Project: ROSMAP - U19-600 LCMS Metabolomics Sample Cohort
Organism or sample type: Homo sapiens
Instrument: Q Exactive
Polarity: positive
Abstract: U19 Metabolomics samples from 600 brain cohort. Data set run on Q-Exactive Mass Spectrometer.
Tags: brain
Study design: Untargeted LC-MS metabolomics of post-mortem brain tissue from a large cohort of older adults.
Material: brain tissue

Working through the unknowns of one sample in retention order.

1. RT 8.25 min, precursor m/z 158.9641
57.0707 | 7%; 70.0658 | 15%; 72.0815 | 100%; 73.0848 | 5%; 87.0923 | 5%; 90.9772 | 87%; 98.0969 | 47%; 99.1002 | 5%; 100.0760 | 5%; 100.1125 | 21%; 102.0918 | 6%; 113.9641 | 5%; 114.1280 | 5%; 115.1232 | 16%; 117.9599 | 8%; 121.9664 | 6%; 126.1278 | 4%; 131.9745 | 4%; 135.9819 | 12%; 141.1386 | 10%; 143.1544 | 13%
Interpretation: Likely inorganic or metal-containing ion. A better scan would help confirm this. (p = 0.75)

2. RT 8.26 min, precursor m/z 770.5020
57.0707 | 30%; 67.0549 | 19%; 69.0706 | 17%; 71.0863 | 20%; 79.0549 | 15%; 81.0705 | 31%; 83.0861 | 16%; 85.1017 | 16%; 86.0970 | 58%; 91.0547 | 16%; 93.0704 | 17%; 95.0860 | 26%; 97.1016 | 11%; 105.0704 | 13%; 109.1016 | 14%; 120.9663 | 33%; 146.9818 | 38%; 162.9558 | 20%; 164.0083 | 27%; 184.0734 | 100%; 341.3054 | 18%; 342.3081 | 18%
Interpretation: Small ions: 95.0860 C7H11+, 86.0970 C5H12N+, 81.0705 C6H9+.

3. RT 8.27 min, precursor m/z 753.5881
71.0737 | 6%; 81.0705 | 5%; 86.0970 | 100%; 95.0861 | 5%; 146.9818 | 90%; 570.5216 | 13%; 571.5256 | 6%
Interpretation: Fragment formulas: 146.9818 C2H5NaO4P+, 95.0861 C7H11+, 86.0970 C5H12N+, 81.0705 C6H9+. A weak lead: SM 36:1;O2, C41H83N2O6P, [M+Na]+. (p = 0.55)
